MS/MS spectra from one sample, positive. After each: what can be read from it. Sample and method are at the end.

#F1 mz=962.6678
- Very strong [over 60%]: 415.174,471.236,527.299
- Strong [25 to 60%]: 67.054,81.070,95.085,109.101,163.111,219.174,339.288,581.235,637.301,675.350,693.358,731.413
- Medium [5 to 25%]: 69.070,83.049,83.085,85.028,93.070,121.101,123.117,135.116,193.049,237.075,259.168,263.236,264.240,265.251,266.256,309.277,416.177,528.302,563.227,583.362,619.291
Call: Low-mass fragments fit 163.111 C11H15O+, 135.116 C10H15+, 123.117 C9H15+, 121.101 C9H13+, 109.101 C8H13+, 95.085 C7H11+, 93.070 C7H9+, 85.028 C4H5O2+, 83.085 C6H11+, 83.049 C5H7O+, 81.070 C6H9+, 69.070 C5H9+, 67.054 C5H7+. Retention time: 577 s.

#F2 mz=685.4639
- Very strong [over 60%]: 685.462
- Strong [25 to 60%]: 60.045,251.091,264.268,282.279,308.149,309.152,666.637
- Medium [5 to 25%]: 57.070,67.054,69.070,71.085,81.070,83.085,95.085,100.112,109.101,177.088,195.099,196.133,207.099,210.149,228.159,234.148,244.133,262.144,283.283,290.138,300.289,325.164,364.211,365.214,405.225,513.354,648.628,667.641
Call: Tentative composition C39H66NaO8+. A better scan would help confirm this. Retention time: 578 s.

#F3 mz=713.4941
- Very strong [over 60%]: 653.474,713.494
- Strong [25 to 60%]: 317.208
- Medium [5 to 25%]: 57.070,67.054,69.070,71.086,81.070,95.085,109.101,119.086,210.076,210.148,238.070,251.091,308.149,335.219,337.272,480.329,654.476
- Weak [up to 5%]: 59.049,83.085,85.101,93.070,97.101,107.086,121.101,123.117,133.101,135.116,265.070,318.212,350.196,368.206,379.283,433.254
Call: Tentative composition C41H70NaO8+. This ion alone may not settle the call. Retention time: 578 s.
Assigned peaks: 713.494 C41H70NaO8+ (precursor) | 653.474 C39H66NaO6+ (C2H4O2 lost) | 433.254 C23H38NaO6+ | 379.283 C23H39O4+ | 335.219 C18H32NaO4+ | 317.208 C18H30NaO3+ | 265.070 C13H13O6+ | 251.091 C13H15O5+ | 135.116 C10H15+ | 133.101 C10H13+ | 123.117 C9H15+ | 121.101 C9H13+ | 119.086 C9H11+ | 109.101 C8H13+ | 107.086 C8H11+ | 97.101 C7H13+ | 95.085 C7H11+ | 93.070 C7H9+ | 85.101 C6H13+ | 83.085 C6H11+ | 81.070 C6H9+ | 71.086 C5H11+ | 69.070 C5H9+ | 67.054 C5H7+ | 59.049 C3H7O+ | 57.070 C4H9+

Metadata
Organism or sample type: Alternaria
Instrument: Q Exactive
Preparation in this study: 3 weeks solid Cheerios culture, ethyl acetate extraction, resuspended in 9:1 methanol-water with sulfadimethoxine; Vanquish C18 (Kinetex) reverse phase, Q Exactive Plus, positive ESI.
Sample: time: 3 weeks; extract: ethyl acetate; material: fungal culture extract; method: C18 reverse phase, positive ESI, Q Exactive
Data set: Chemical and Genetic Fungal Diversity
MassIVE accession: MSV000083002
